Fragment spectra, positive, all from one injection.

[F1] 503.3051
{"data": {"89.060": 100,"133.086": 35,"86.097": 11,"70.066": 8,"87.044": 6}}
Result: Low-mass fragments fit 133.086 C6H13O3+, 89.060 C4H9O2+, 87.044 C4H7O2+, 86.097 C5H12N+, 70.066 C4H8N+. Often a marker: 133.086 (polyethylene glycol unit), 89.060 (polyethylene glycol unit); isomers are possible. Formula: undetermined. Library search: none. RT 8.2 min. Energy setting: 30.

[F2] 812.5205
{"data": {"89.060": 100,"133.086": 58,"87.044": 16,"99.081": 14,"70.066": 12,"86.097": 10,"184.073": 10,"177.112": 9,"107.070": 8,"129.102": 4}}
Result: Ion C36H78NO18+, likely [M+NH4]+ of C36H74O18; structure open. RT 10.0 min. Energy setting: 30.
Candidates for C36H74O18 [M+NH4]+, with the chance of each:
CCC(COCCOCCOCCOCCOCCO)(COCCOCCOCCOCCOCCO)COCCOCCOCCOCCOCCO (30%)
CCC(COCCOCCOCCOCCO)(COCCOCCOCCOCCO)COCCOCCOCCOCCOCCOCCOCCO (in silico) (5%)
CCC(CO)(COCCOCCOCCOCCOCCOCCOCCO)COCCOCCOCCOCCOCCOCCOCCOCCO (in silico) (4%)
something else (61%)
Assigned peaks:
m/z 87.044 C4H7O2+
m/z 89.060 C4H9O2+
m/z 99.081 C6H11O+
m/z 107.070 C4H11O3+
m/z 133.086 C6H13O3+
m/z 177.112 C8H17O4+

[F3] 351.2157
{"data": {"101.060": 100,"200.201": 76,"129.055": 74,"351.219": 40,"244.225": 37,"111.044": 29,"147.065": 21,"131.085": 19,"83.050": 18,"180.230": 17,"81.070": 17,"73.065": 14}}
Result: Tentative composition C20H31O5+. RT 10.2 min. Energy setting: 30.
Candidates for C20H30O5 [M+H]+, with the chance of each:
4-(5-octoxy-5-oxopentoxy)benzoic acid, CCCCCCCCOC(=O)CCCCOc1ccc(C(=O)O)cc1 (12%)
something else (88%)
Assigned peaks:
m/z 73.065 C4H9O+
m/z 81.070 C6H9+
m/z 83.050 C5H7O+
m/z 101.060 C5H9O2+
m/z 111.044 C6H7O2+
m/z 129.055 C6H9O3+
m/z 131.085 C10H11+
m/z 147.065 C6H11O4+
m/z 351.219 C20H31O5+ precursor

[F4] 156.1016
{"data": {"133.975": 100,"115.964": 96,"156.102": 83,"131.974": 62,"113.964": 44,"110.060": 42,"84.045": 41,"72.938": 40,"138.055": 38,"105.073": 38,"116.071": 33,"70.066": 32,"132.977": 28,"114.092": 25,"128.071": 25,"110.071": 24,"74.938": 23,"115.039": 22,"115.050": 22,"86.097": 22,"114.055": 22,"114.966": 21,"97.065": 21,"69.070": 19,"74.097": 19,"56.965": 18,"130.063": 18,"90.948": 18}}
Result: Tentative composition C8H14NO2+. The spectrum may be mixed. RT 7.9 min. Energy setting: 30.

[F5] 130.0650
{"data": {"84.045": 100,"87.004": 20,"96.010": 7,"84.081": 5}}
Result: Formula: undetermined. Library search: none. The spectrum may be mixed. RT 9.6 min. Energy setting: 30.

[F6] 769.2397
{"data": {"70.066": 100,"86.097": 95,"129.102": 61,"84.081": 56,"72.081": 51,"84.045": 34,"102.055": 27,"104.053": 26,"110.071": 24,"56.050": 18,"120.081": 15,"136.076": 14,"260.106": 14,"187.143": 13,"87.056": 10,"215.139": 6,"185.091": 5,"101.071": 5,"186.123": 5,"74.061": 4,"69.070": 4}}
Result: Low-mass fragments fit 136.076 C8H10NO+, 129.102 C6H13N2O+, 120.081 C8H10N+, 110.071 C5H8N3+, 102.055 C4H8NO2+, 87.056 C3H7N2O+, 86.097 C5H12N+, 84.081 C5H10N+, 84.045 C4H6NO+, 72.081 C4H10N+, 70.066 C4H8N+. Often a marker: 120.081 (phenylalanine immonium), 110.071 (histidine immonium), 86.097 (leucine or isoleucine immonium); isomers are possible. Formula: undetermined. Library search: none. The spectrum may be mixed. RT 9.1 min. Energy setting: 30.

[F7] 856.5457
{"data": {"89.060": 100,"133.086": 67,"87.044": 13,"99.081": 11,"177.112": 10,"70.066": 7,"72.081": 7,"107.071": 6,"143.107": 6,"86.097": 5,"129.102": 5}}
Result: Tentative composition C38H82NO19+. Class: Organooxygen compounds. RT 10.2 min. Energy setting: 30.
Candidates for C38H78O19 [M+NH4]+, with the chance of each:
CCC(CO)(COCCOCCOCCOCCOCCOCCOCCOCCO)COCCOCCOCCOCCOCCOCCOCCOCCO (in silico) (8%)
OCCOCCOCCOCCOCCOCCOCCOCCOCCCCOCCOCCOCCOCCOCCOCCOCCOCCOCCO (4%)
something else (88%)
Assigned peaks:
m/z 87.044 C4H7O2+
m/z 89.060 C4H9O2+
m/z 99.081 C6H11O+
m/z 107.071 C4H11O3+
m/z 133.086 C6H13O3+
m/z 143.107 C8H15O2+
m/z 177.112 C8H17O4+

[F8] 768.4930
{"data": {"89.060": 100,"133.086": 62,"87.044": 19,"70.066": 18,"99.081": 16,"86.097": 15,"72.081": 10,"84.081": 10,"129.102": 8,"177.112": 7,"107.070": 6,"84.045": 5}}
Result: Ion C34H74NO17+, likely [M+NH4]+ of C34H70O17; structure open. Class: Organooxygen compounds. RT 9.9 min. Energy setting: 30.
Candidates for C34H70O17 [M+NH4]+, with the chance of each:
CCC(CO)(COCCOCCOCCOCCOCCOCCOCCO)COCCOCCOCCOCCOCCOCCOCCO (in silico) (7%)
CCC(COCCOCCOCCOCCO)(COCCOCCOCCOCCOCCO)COCCOCCOCCOCCOCCO (in silico) (4%)
something else (89%)
Assigned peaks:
m/z 87.044 C4H7O2+
m/z 89.060 C4H9O2+
m/z 99.081 C6H11O+
m/z 107.070 C4H11O3+
m/z 133.086 C6H13O3+
m/z 177.112 C8H17O4+

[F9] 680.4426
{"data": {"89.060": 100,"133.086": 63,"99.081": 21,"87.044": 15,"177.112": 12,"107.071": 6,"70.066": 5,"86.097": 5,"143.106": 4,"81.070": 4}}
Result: Ion C30H66NO15+, likely [M+NH4]+ of C30H62O15; structure open. Class: Organooxygen compounds. RT 9.7 min. Energy setting: 30.
Candidates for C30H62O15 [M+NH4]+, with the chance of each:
CCOCCOCCOCCOCCOCCOCCOCCOCCOCCOCCOCCOCCOCCOCCO (43%)
OCCOCCOCCOCCOCCOCCOCCCCOCCOCCOCCOCCOCCOCCOCCO (17%)
something else (40%)
Assigned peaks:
m/z 81.070 C6H9+
m/z 87.044 C4H7O2+
m/z 89.060 C4H9O2+
m/z 99.081 C6H11O+
m/z 107.071 C4H11O3+
m/z 133.086 C6H13O3+
m/z 143.106 C8H15O2+
m/z 177.112 C8H17O4+

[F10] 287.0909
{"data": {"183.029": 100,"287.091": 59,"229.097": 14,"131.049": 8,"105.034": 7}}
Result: Tentative formulas, best first: C16H15O5+ (49% of fragment height). The first would be C16H14O5 as [M+H]+. If C16H15O5+: fragment formulas: 183.029 C8H7O5+, 131.049 C9H7O+, 105.034 C7H5O+. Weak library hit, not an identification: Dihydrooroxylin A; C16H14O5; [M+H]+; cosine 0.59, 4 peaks. RT 7.8 min. Energy setting: 30.

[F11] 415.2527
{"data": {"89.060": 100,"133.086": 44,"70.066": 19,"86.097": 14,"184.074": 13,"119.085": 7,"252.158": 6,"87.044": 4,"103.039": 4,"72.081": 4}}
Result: Low-mass fragments fit 133.086 C6H13O3+, 119.085 C9H11+, 89.060 C4H9O2+, 86.097 C5H12N+, 70.066 C4H8N+. Often a marker: 133.086 (polyethylene glycol unit), 89.060 (polyethylene glycol unit), 70.066 (proline immonium); isomers are possible. Formula: undetermined. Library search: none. RT 7.8 min. Energy setting: 30.

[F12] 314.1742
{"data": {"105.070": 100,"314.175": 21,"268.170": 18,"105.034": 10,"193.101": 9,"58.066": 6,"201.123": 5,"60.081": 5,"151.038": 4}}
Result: Precursor loses CH2O2 to 268.170. Tentative formulas, best first: C19H24NO3+ (55% of fragment height). The first would be C19H23NO3 as [M+H]+. If C19H24NO3+: fragment formulas: 268.170 C18H22NO+, 193.101 C15H13+, 151.038 C8H7O3+, 105.070 C8H9+, 105.034 C7H5O+, 60.081 C3H10N+, 58.066 C3H8N+. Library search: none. RT 8.5 min. Energy setting: 30.

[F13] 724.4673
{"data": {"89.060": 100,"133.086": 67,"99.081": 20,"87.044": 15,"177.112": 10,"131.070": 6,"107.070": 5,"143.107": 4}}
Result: Tentative composition C32H70NO16+. RT 9.8 min. Energy setting: 30.
Candidates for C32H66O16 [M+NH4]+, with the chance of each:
OCCOCCOCCOCCOCCOCCOCCOCCCCOCCOCCOCCOCCOCCOCCOCCO (in silico) (11%)
CCOCCOCCOCCOCCOCCOCCOCCOCCOCCOCCOCCOCCOCCOCCOCCO (4%)
something else (85%)
Assigned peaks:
m/z 87.044 C4H7O2+
m/z 89.060 C4H9O2+
m/z 99.081 C6H11O+
m/z 107.070 C4H11O3+
m/z 131.070 C6H11O3+
m/z 133.086 C6H13O3+
m/z 143.107 C8H15O2+
m/z 177.112 C8H17O4+

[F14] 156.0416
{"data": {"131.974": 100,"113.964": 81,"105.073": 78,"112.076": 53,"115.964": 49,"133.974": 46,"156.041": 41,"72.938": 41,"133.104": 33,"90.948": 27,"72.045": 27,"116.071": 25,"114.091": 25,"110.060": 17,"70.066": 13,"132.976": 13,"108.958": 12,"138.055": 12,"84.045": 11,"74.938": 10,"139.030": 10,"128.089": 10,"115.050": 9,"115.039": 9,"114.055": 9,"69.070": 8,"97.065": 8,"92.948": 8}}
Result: Low-mass fragments fit 115.039 C5H7O3+, 84.045 C4H6NO+, 72.045 C3H6NO+. Formula: undetermined. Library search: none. The spectrum may be mixed. RT 10.5 min. Energy setting: 30.

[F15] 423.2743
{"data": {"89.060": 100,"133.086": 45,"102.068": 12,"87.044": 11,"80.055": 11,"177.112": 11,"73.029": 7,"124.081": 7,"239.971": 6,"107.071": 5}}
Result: Low-mass fragments fit 133.086 C6H13O3+, 89.060 C4H9O2+, 87.044 C4H7O2+, 73.029 C3H5O2+. Often a marker: 133.086 (polyethylene glycol unit), 89.060 (polyethylene glycol unit); isomers are possible. Tentative formulas, best first: C24H39O6+ (62% of fragment height). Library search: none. RT 9.2 min. Energy setting: 30.

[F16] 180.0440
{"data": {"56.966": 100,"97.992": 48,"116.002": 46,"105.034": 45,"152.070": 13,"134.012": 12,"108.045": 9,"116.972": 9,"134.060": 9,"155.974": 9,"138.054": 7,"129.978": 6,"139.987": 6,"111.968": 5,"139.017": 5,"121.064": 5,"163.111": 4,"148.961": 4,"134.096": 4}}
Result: Likely calcium adduct ion: CaC6H10N3O+. The spectrum may be mixed. RT 8.3 min. Energy setting: 30.

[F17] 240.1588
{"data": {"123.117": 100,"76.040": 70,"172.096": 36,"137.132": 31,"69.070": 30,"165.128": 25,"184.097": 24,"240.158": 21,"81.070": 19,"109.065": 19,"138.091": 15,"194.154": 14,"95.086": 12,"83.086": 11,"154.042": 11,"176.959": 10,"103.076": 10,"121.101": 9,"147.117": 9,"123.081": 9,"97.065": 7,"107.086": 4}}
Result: Ion C13H22NO3+, likely [M+H]+ of C13H21NO3; structure open. Class: Carboxylic acids and derivatives. RT 8.2 min. Energy setting: 30.
Candidates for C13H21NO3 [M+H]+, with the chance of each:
CC(C)=CCCC(C)=CCC(=O)NCC(=O)O (in silico) (10%)
C=C(C)C(CC=C(C)C)CC(=O)NCC(=O)O (in silico) (4%)
something else (86%)
Assigned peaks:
m/z 69.070 C5H9+
m/z 76.040 C2H6NO2+
m/z 81.070 C6H9+
m/z 83.086 C6H11+
m/z 95.086 C7H11+
m/z 97.065 C6H9O+
m/z 103.076 C5H11O2+
m/z 107.086 C8H11+
m/z 109.065 C7H9O+
m/z 121.101 C9H13+
m/z 123.081 C8H11O+
m/z 123.117 C9H15+
m/z 137.132 C10H17+
m/z 138.091 C8H12NO+
m/z 147.117 C11H15+ (loss of C2H7NO3)
m/z 165.128 C11H17O+ (loss of C2H5NO2)
m/z 172.096 C8H14NO3+ (loss of C5H8)
m/z 184.097 C9H14NO3+ (loss of C4H8)
m/z 194.154 C12H20NO+ (loss of CH2O2)
m/z 240.158 C13H22NO3+ precursor

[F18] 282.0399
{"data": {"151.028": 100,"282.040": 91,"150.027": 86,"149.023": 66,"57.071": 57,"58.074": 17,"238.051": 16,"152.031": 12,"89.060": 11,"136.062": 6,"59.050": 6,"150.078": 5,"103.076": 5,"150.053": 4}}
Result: Precursor loses CO2 to 238.051. Low-mass fragments fit 150.078 C6H8N5+, 149.023 C8H5O3+, 136.062 C5H6N5+, 89.060 C4H9O2+. Often a marker: 149.023 (phthalate); isomers are possible. Formula: undetermined. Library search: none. RT 8.6 min. Energy setting: 30.

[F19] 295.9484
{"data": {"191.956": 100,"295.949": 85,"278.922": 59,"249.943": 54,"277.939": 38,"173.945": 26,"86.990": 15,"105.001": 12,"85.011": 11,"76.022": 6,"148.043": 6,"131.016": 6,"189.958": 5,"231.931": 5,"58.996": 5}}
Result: Reads as inorganic or metal-containing ion. RT 8.3 min. Energy setting: 30.

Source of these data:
Sample origin: Mus musculus
Mass spectrometer: Thermo Q Exactive Orbitrap
Strain: C57BL/6
Material: kidney
Time: day 21 after surgery
Treatment: unilateral ischemia-reperfusion (UIR)
Method: positive mode
Title: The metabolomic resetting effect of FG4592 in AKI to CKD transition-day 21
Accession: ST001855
